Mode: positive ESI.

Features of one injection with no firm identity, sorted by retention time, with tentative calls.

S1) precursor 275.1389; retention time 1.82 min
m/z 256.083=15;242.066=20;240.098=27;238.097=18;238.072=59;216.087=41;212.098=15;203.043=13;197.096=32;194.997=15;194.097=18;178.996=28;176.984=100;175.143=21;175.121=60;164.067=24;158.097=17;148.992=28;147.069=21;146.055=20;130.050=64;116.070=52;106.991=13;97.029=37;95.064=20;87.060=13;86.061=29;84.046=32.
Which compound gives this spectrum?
Losses from the precursor: H2O + NH3 to 240.098. Low-mass fragments fit 116.070 C5H10NO2+, 86.061 C4H8NO+, 84.046 C4H6NO+. Often a marker: 84.046 (glutamate or glutamine fragment); isomers are possible. Formula: undetermined. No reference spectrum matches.

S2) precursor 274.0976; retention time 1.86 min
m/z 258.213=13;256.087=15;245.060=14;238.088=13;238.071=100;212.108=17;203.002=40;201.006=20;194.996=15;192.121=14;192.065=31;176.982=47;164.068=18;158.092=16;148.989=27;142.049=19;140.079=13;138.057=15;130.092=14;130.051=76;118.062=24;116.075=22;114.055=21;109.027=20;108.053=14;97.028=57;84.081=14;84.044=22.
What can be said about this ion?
Losses from the precursor: H2O to 256.087. Low-mass fragments fit 84.081 C5H10N+. Candidate ion formulas, none certain: C10H17N3O4P+, score 0.33. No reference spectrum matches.

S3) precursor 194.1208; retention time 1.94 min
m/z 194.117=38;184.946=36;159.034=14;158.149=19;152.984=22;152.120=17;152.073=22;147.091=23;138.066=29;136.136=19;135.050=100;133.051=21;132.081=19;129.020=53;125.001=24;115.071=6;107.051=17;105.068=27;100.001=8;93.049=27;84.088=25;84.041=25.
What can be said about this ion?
Tentative composition C11H16NO2+. This scan alone may not settle the call. Some main peaks are unassigned, so the spectrum may be mixed.

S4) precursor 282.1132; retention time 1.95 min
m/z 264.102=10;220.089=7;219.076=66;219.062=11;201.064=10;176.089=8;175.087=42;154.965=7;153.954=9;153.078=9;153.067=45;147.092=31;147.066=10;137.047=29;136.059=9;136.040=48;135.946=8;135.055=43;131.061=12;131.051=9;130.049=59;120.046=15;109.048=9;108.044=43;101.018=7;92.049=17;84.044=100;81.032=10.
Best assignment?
Losses from the precursor: H2O to 264.102, C5H7NO3 to 153.067. Candidate ion formulas, none certain: C12H16N3O5+, score 0.18. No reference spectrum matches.

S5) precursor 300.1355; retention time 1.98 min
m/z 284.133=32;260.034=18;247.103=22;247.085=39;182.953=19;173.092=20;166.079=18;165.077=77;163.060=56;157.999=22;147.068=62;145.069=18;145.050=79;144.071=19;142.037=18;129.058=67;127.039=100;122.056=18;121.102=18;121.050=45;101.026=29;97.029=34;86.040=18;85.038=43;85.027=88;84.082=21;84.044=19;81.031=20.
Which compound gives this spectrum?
Low-mass fragments fit 121.102 C9H13+, 85.038 C3H5N2O+, 84.082 C5H10N+. Often a marker: 84.082 (lysine or pipecolate immonium); isomers are possible. Formula: undetermined. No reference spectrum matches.

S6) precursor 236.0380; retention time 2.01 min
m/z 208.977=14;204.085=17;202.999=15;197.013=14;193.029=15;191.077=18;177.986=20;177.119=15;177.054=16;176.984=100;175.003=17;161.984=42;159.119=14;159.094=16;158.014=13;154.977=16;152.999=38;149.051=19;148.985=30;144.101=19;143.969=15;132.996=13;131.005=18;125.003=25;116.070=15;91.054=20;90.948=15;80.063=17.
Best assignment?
Losses from the precursor: HNCO to 193.029. Formula: undetermined. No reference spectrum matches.

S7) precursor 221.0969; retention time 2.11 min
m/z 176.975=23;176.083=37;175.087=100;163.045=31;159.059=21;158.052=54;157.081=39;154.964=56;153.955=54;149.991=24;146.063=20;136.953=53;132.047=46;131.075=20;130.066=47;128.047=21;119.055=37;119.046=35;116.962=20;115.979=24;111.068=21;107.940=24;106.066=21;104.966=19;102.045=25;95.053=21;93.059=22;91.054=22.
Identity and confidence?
Losses from the precursor: CH2O2 + H2O to 157.081, C2H5NO2 to 146.063. Formula: undetermined. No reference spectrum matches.

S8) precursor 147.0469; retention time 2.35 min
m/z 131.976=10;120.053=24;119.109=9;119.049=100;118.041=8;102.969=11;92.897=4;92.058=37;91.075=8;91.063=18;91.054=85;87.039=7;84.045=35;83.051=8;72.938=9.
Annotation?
The ion is C9H7O2+. This scan alone may not settle the call. Estimated probability 0.96.
Annotated peaks: 119.049 = C8H7O+ (loss of CO); 91.054 = C7H7+ (loss of C2O2)
